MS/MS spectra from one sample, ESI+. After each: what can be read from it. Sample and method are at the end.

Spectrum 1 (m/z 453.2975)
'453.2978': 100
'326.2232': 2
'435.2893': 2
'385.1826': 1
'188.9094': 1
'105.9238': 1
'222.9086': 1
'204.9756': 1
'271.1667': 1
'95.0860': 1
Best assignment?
Tentative composition C27H42NaO4+. Another ion of the same compound would help confirm this. tR 10.8 min.

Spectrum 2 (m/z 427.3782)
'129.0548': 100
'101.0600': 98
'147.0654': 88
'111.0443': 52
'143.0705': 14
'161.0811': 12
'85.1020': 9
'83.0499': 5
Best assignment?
Likely formula C26H50O4 ([M+H]+, ion C26H51O4+). Likely class: Fatty Acyls. Confidence 0.96. tR 10.9 min.
Structure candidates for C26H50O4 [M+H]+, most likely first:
- bis(8-methylnonyl) hexanedioate, CC(C)CCCCCCCOC(=O)CCCCC(=O)OCCCCCCCC(C)C: 0.21
- didecyl hexanedioate, CCCCCCCCCCOC(=O)CCCCC(=O)OCCCCCCCCCC: 0.08
- bis(5-methyl-2-propan-2-ylhexyl) hexanedioate, CC(C)CCC(COC(=O)CCCCC(=O)OCC(CCC(C)C)C(C)C)C(C)C: 0.03
- not listed: 0.68
Peak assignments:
- 161.0811 = C7H13O4+
- 147.0654 = C6H11O4+
- 143.0705 = C7H11O3+
- 129.0548 = C6H9O3+
- 111.0443 = C6H7O2+
- 101.0600 = C5H9O2+
- 85.1020 = C6H13+
- 83.0499 = C5H7O+

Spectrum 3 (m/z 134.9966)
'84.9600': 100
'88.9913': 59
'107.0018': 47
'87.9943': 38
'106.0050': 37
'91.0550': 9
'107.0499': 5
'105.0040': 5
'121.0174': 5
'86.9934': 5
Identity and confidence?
Likely calcium adduct ion: CaC2H7O4+. Confidence 0.92. tR 10.9 min.

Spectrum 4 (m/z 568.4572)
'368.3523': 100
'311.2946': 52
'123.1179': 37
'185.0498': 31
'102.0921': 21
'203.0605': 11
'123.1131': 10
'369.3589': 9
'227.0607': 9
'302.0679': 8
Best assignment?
Likely formula C33H61NO6 ([M+H]+, ion C33H62NO6+). Likely class: Fatty Acyls. This scan alone may not settle the call. Confidence 0.91. tR 10.9 min.
Structure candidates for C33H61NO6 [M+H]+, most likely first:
- CCCCCCCCCCCCCCCCCC(=O)OCCN1C(C)(C)CC(OC(=O)CCC(=O)O)CC1(C)C (in silico): 0.20
- not listed: 0.80
Peak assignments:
- 368.3523 = C23H46NO2+
- 311.2946 = C20H39O2+
- 123.1179 = C9H15+
- 102.0921 = C5H12NO+

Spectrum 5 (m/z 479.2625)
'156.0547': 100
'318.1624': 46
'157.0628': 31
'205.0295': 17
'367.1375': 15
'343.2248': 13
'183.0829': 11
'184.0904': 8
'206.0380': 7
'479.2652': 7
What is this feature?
Tentative composition C25H44NaO3S2+. Confidence 0.65. tR 10.9 min.
Peak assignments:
- 479.2652 = C25H44NaO3S2+ (precursor)
- 367.1375 = C17H28NaO3S2+
- 343.2248 = C20H32NaO3+
- 318.1624 = C17H27NaO2S+•
- 157.0628 = C9H10NaO+

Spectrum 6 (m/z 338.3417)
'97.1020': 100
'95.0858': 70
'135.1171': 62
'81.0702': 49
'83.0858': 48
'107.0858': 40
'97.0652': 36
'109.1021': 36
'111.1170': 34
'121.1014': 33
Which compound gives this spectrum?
Likely formula C22H43NO ([M+H]+, ion C22H44NO+). Likely class: Fatty Acyls. Confidence 0.94. tR 10.9 min.
Peak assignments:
- 135.1171 = C10H15+
- 121.1014 = C9H13+
- 111.1170 = C8H15+
- 109.1021 = C8H13+
- 107.0858 = C8H11+
- 97.1020 = C7H13+
- 97.0652 = C6H9O+
- 95.0858 = C7H11+
- 83.0858 = C6H11+
- 81.0702 = C6H9+

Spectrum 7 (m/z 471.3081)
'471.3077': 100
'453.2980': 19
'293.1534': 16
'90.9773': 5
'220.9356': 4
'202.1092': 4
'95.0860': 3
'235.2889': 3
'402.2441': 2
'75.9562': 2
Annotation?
Tentative composition C27H44NaO5+. This scan alone may not settle the call. tR 10.9 min.

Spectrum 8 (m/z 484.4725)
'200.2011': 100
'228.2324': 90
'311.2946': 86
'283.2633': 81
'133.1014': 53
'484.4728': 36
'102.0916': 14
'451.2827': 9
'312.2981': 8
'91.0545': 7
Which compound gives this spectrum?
Tentative composition C30H62NO3+. This scan alone may not settle the call. Confidence 0.82. tR 10.9 min.
Peak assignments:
- 484.4728 = C30H62NO3+ (precursor)
- 311.2946 = C20H39O2+
- 283.2633 = C18H35O2+
- 228.2324 = C14H30NO+
- 200.2011 = C12H26NO+
- 133.1014 = C10H13+
- 102.0916 = C5H12NO+
- 91.0545 = C7H7+

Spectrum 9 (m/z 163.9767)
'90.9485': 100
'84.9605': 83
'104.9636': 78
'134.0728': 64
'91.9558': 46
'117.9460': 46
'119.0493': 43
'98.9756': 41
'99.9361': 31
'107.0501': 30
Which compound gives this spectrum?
Likely inorganic or metal-containing ion. Confidence 0.80. tR 10.9 min.

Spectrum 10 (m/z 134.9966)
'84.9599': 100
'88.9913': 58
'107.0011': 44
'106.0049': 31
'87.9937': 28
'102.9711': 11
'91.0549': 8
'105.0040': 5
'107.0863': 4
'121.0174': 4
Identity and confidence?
Likely calcium adduct ion: CaC2H7O4+. Confidence 0.92. tR 10.9 min.

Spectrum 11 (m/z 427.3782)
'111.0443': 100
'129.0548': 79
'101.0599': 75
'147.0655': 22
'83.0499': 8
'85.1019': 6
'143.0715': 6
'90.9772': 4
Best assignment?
Likely formula C26H50O4 ([M+H]+, ion C26H51O4+). Likely class: Fatty Acyls. Confidence 0.98. tR 10.9 min.
Structure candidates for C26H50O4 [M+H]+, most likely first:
- bis(8-methylnonyl) hexanedioate, CC(C)CCCCCCCOC(=O)CCCCC(=O)OCCCCCCCC(C)C: 0.21
- didecyl hexanedioate, CCCCCCCCCCOC(=O)CCCCC(=O)OCCCCCCCCCC: 0.08
- bis(5-methyl-2-propan-2-ylhexyl) hexanedioate, CC(C)CCC(COC(=O)CCCCC(=O)OCC(CCC(C)C)C(C)C)C(C)C: 0.03
- not listed: 0.68
Peak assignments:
- 147.0655 = C6H11O4+
- 143.0715 = C7H11O3+
- 129.0548 = C6H9O3+
- 111.0443 = C6H7O2+
- 101.0599 = C5H9O2+
- 85.1019 = C6H13+
- 83.0499 = C5H7O+

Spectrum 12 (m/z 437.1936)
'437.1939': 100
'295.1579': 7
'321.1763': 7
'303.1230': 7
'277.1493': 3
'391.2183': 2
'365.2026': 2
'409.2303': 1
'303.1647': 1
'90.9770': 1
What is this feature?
Tentative composition C24H30NaO6+. This scan alone may not settle the call. tR 10.9 min.

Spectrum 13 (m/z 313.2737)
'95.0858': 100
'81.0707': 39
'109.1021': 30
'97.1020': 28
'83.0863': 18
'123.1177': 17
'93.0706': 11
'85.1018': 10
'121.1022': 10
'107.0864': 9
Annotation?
Probably MG 16:0, C19H38O4, as [M+H-H2O]+. Confidence 0.72. tR 10.9 min.
Peak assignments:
- 123.1177 = C9H15+
- 121.1022 = C9H13+
- 109.1021 = C8H13+
- 107.0864 = C8H11+
- 97.1020 = C7H13+
- 95.0858 = C7H11+
- 93.0706 = C7H9+
- 85.1018 = C6H13+
- 83.0863 = C6H11+
- 81.0707 = C6H9+

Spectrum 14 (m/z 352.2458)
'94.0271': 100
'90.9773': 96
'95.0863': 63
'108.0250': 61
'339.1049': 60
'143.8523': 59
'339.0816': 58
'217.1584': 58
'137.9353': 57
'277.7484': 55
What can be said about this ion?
Tentative composition C18H35NNaO4+. This scan alone may not settle the call. Some main peaks are unassigned, so the spectrum may be mixed. tR 10.9 min.

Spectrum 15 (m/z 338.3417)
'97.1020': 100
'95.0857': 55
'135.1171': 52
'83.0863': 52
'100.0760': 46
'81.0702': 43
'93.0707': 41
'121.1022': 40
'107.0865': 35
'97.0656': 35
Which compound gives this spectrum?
Likely formula C22H43NO ([M+H]+, ion C22H44NO+). Confidence 0.93. tR 11.0 min.
Peak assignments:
- 135.1171 = C10H15+
- 121.1022 = C9H13+
- 107.0865 = C8H11+
- 100.0760 = C5H10NO+
- 97.1020 = C7H13+
- 97.0656 = C6H9O+
- 95.0857 = C7H11+
- 93.0707 = C7H9+
- 83.0863 = C6H11+
- 81.0702 = C6H9+

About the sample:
Instrument: Thermo Fusion
Run type: standard
Material: metabolite standards
Title: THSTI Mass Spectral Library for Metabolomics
